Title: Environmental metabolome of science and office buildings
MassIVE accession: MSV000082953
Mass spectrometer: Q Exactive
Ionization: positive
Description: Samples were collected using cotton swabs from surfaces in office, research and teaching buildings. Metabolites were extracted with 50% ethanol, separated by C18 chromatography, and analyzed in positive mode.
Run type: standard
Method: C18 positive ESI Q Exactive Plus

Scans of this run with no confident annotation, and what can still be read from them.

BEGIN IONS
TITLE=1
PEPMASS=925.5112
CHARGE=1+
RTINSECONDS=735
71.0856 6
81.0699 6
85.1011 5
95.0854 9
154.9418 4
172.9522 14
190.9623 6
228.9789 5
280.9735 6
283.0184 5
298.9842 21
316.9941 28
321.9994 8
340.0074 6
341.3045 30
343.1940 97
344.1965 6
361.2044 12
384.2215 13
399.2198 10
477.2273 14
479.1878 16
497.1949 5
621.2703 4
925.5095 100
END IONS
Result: Fragments with one fitting formula: 95.0854 C7H11+, 85.1011 C6H13+, 81.0699 C6H9+, 71.0856 C5H11+. No confident formula. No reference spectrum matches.

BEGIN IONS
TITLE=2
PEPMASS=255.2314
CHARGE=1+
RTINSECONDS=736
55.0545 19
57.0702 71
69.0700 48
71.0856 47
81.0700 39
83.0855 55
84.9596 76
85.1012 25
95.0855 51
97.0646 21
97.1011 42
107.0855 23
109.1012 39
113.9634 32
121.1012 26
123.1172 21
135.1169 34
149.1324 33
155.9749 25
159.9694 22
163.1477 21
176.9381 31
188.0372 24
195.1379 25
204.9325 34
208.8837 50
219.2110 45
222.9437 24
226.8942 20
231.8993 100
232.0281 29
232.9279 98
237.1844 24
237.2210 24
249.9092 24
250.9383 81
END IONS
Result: Mass differences fit H2O to 237.2210, 2 H2O to 219.2110. Fragments: 95.0855 C7H11+, 83.0855 C6H11+, 57.0702 C4H9+. Composition C16H31O2+; not identified further. Much of the strong signal is not assigned to this ion.

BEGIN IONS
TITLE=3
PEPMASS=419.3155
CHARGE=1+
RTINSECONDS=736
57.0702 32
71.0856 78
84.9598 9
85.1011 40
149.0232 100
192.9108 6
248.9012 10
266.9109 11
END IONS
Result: Fragments: 149.0232 C8H5O3+, 85.1011 C6H13+, 71.0856 C5H11+, 57.0702 C4H9+. C26H43O4+; most likely C26H42O4 as [M+H]+. No structure assigned. Likely class: Benzene and substituted derivatives.
Candidates for C26H42O4 [M+H]+, with the chance of each: 0.30 Diisononyl phthalate, CC(C)CCCCCCOC(=O)c1ccccc1C(=O)OCCCCCCC(C)C; 0.05 Bis(3,5,5-trimethylhexyl) phthalate, CC(CCOC(=O)c1ccccc1C(=O)OCCC(C)CC(C)(C)C)CC(C)(C)C; 0.03 bis(2,4-dimethylheptyl) benzene-1,2-dicarboxylate, CCCC(C)CC(C)COC(=O)c1ccccc1C(=O)OCC(C)CC(C)CCC; 0.62 other

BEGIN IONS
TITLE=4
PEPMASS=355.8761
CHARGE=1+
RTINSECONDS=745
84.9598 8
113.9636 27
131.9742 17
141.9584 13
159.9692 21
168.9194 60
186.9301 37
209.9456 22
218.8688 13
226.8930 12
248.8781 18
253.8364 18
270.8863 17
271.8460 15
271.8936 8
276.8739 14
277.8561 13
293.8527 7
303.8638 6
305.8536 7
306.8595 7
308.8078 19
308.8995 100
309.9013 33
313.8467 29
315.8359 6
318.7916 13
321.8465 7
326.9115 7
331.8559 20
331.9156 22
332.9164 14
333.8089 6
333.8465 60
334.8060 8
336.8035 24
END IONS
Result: Reads as inorganic or metal-containing ion.

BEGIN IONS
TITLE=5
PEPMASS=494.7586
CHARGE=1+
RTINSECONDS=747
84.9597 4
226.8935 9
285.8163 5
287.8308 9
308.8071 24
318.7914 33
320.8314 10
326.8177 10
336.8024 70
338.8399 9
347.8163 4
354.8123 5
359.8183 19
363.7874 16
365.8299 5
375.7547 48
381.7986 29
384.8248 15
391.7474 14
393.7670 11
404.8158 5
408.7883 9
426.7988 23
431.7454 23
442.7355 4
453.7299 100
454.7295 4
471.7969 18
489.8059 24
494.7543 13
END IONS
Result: Reads as inorganic or metal-containing ion.

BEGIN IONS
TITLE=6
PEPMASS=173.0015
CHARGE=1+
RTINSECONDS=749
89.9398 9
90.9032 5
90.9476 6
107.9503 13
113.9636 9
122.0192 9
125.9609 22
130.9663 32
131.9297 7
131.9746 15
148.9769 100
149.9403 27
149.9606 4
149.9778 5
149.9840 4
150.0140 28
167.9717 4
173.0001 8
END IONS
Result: Reads as inorganic or metal-containing ion.
